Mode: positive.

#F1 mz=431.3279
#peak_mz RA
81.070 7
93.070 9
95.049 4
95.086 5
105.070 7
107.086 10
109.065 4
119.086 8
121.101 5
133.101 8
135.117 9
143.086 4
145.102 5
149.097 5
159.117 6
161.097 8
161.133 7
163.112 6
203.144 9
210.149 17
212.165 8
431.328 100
Fragments with one fitting formula: 163.112 C11H15O+, 161.133 C12H17+, 159.117 C12H15+, 149.097 C10H13O+, 145.102 C11H13+, 143.086 C11H11+, 135.117 C10H15+, 133.101 C10H13+, 121.101 C9H13+, 119.086 C9H11+, 109.065 C7H9O+, 107.086 C8H11+, 105.070 C8H9+, 95.086 C7H11+, 95.049 C6H7O+, 93.070 C7H9+, 81.070 C6H9+. No formula scored well. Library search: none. It comes off at 7.5 min.

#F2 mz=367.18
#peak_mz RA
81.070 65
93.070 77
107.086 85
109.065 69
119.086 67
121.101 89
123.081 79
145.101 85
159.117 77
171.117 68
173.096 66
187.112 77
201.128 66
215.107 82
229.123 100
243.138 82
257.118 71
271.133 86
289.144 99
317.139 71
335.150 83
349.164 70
Probably not a sample metabolite as such: calcium adduct ion, CaC18H31O5+. Confidence 0.52. It comes off at 7.7 min.

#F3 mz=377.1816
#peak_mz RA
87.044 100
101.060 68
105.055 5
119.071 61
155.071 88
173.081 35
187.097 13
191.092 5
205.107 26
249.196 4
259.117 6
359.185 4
Fragments with one fitting formula: 173.081 C8H13O4+, 155.071 C8H11O3+, 119.071 C5H11O3+, 105.055 C4H9O3+, 101.060 C5H9O2+, 87.044 C4H7O2+. No formula scored well. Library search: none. It comes off at 7.5 min.

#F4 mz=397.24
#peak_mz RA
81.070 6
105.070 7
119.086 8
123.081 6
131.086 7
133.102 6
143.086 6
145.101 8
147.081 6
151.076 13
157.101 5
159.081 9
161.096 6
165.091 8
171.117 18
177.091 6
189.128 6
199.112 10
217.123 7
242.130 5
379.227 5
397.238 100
Fragments with one fitting formula: 171.117 C13H15+, 157.101 C12H13+, 145.101 C11H13+, 143.086 C11H11+, 133.102 C10H13+, 131.086 C10H11+, 123.081 C8H11O+, 119.086 C9H11+, 105.070 C8H9+, 81.070 C6H9+. No formula scored well. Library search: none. It comes off at 7.5 min.

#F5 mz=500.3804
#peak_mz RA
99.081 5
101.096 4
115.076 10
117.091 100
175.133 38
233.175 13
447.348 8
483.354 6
Fragments with one fitting formula: 117.091 C6H13O2+, 115.076 C6H11O2+, 99.081 C6H11O+. No formula scored well. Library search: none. It comes off at 7.7 min.

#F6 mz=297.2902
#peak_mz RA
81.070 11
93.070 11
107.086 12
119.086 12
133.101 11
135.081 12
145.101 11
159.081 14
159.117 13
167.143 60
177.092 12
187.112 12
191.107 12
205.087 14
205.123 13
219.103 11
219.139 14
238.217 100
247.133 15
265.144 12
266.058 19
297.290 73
Fragments with one fitting formula: 167.143 C11H19O+, 93.070 C7H9+, 81.070 C6H9+. No formula scored well. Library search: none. It comes off at 7.7 min.

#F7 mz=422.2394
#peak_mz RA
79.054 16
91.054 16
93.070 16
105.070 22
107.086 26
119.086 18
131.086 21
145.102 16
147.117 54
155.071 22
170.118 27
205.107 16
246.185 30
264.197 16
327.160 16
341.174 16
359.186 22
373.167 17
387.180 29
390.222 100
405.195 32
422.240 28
Fragments with one fitting formula: 170.118 C9H16NO2+, 155.071 C8H11O3+, 147.117 C11H15+, 145.102 C11H13+, 131.086 C10H11+, 119.086 C9H11+, 107.086 C8H11+, 105.070 C8H9+, 93.070 C7H9+, 91.054 C7H7+, 79.054 C6H7+. Commonly read as 91.054 (benzyl or tropylium), though other structures fit. No formula scored well. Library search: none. It comes off at 7.5 min.

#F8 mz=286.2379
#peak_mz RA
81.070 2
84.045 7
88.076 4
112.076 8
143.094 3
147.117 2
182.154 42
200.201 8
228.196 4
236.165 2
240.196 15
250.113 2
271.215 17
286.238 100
Fragments with one fitting formula: 112.076 C6H10NO+, 88.076 C4H10NO+, 84.045 C4H6NO+, 81.070 C6H9+. Commonly read as 84.045 (glutamate or glutamine fragment), though other structures fit. No formula scored well. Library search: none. It comes off at 7.6 min.

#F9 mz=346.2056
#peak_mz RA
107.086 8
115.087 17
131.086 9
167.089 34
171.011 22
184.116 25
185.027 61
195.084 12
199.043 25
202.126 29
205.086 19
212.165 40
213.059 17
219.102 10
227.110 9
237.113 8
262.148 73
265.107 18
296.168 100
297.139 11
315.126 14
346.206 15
Fragments with one fitting formula: 131.086 C10H11+, 115.087 C5H11N2O+, 107.086 C8H11+. No formula scored well. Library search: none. It comes off at 7.7 min.

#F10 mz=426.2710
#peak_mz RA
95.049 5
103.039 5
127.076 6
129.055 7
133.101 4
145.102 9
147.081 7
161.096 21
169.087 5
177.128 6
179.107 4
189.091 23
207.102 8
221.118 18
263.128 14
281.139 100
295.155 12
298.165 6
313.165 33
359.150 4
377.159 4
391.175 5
Fragments with one fitting formula: 145.102 C11H13+, 129.055 C6H9O3+, 127.076 C7H11O2+, 95.049 C6H7O+. No formula scored well. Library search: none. It comes off at 7.6 min.

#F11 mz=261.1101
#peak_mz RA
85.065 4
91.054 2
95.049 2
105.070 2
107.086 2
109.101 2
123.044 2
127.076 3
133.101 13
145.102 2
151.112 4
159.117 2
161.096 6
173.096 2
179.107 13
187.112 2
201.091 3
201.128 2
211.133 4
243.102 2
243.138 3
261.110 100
Fragments with one fitting formula: 159.117 C12H15+, 151.112 C10H15O+, 145.102 C11H13+, 133.101 C10H13+, 127.076 C7H11O2+, 123.044 C7H7O2+, 109.101 C8H13+, 107.086 C8H11+, 105.070 C8H9+, 95.049 C6H7O+, 91.054 C7H7+, 85.065 C5H9O+. Commonly read as 91.054 (benzyl or tropylium), though other structures fit. No formula scored well. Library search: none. It comes off at 7.5 min.

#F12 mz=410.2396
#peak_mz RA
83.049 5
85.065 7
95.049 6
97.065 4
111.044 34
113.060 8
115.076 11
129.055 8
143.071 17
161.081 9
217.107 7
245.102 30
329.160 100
Fragments with one fitting formula: 161.081 C7H13O4+, 143.071 C7H11O3+, 129.055 C6H9O3+, 115.076 C6H11O2+, 113.060 C6H9O2+, 111.044 C6H7O2+, 95.049 C6H7O+, 85.065 C5H9O+, 83.049 C5H7O+. No formula scored well. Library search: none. It comes off at 7.5 min.

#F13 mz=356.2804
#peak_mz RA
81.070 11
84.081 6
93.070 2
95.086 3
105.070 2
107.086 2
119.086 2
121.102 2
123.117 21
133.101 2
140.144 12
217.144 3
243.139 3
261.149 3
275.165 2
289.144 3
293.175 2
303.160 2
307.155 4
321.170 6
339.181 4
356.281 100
Fragments with one fitting formula: 140.144 C9H18N+, 133.101 C10H13+, 123.117 C9H15+, 121.102 C9H13+, 119.086 C9H11+, 107.086 C8H11+, 105.070 C8H9+, 95.086 C7H11+, 93.070 C7H9+, 84.081 C5H10N+, 81.070 C6H9+. Commonly read as 84.081 (lysine or pipecolate immonium), though other structures fit. No formula scored well. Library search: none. It comes off at 7.6 min.

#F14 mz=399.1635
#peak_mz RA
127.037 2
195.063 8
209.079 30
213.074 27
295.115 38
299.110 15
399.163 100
No formula scored well. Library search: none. It comes off at 7.5 min.

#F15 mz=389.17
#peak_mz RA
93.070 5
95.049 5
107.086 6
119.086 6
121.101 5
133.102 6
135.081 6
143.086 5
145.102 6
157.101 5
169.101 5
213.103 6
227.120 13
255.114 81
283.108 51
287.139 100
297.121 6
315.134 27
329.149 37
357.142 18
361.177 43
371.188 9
Fragments with one fitting formula: 169.101 C13H13+, 157.101 C12H13+, 145.102 C11H13+, 143.086 C11H11+, 135.081 C9H11O+, 133.102 C10H13+, 121.101 C9H13+, 119.086 C9H11+, 107.086 C8H11+, 95.049 C6H7O+, 93.070 C7H9+. No formula scored well. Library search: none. It comes off at 7.7 min.

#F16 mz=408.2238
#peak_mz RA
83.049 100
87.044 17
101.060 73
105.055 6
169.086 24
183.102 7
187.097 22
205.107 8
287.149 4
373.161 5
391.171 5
Fragments with one fitting formula: 105.055 C4H9O3+, 101.060 C5H9O2+, 87.044 C4H7O2+, 83.049 C5H7O+. No formula scored well. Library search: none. It comes off at 7.5 min.

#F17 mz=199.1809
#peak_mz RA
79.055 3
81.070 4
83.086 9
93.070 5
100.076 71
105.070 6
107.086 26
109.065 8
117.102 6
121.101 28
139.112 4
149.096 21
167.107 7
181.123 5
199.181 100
Fragments with one fitting formula: 139.112 C9H15O+, 117.102 C5H13N2O+, 100.076 C5H10NO+, 83.086 C6H11+, 81.070 C6H9+. No formula scored well. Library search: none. It comes off at 7.5 min.

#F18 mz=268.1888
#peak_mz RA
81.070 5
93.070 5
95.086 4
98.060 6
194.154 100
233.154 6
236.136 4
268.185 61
No formula scored well. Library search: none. It comes off at 7.6 min.

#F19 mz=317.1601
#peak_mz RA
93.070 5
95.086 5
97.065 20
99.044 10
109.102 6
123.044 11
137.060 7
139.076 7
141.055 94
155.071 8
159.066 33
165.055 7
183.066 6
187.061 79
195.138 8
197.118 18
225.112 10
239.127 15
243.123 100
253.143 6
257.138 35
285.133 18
Fragments with one fitting formula: 159.066 C7H11O4+, 155.071 C8H11O3+, 141.055 C7H9O3+, 123.044 C7H7O2+, 109.102 C8H13+, 99.044 C5H7O2+, 97.065 C6H9O+. No formula scored well. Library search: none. It comes off at 7.7 min.

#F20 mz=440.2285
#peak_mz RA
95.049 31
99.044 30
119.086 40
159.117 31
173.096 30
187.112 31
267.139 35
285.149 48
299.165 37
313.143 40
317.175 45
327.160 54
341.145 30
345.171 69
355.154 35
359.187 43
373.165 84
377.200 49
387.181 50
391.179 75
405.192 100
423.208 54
Fragments with one fitting formula: 159.117 C12H15+, 119.086 C9H11+, 99.044 C5H7O2+, 95.049 C6H7O+. No formula scored well. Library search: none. It comes off at 7.7 min.

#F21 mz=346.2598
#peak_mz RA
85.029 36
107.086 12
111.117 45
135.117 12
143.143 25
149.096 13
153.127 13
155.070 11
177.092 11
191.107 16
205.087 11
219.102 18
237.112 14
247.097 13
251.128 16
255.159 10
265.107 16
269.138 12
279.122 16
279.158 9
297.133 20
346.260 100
Fragments with one fitting formula: 153.127 C10H17O+, 143.143 C9H19O+, 135.117 C10H15+, 111.117 C8H15+, 107.086 C8H11+, 85.029 C4H5O2+. No formula scored well. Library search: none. It comes off at 7.5 min.

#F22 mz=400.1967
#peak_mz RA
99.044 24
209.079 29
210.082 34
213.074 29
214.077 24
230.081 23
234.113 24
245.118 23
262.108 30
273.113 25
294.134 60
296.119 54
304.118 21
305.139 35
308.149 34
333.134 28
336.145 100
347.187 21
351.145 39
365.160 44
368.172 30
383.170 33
Fragments with one fitting formula: 99.044 C5H7O2+. No formula scored well. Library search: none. It comes off at 7.5 min.

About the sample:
Source given for the study: environmental samples
Acquired on: Q Exactive
Preparation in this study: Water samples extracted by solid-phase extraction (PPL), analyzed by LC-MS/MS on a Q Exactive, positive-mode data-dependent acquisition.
Extract: solid-phase extraction (PPL)
Material: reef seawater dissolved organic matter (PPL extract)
Setting: coral reef, Moorea
Data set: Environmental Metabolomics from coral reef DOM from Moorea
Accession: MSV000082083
